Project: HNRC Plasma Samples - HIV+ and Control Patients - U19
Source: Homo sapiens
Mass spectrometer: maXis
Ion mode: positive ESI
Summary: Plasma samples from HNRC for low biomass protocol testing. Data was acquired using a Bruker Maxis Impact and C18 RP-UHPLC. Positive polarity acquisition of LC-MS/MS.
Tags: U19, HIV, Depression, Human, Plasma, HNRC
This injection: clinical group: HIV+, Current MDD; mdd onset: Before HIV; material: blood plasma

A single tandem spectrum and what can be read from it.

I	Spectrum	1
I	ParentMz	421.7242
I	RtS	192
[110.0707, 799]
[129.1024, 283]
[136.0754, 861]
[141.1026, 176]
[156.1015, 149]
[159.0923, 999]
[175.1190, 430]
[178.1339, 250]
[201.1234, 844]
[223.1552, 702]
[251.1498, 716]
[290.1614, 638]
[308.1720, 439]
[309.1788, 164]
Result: Small ions: 141.1026 C7H13N2O+, 136.0754 C8H10NO+, 129.1024 C6H13N2O+. Commonly read as 136.0754 (tyrosine immonium), though other structures fit. No confident formula. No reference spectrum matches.
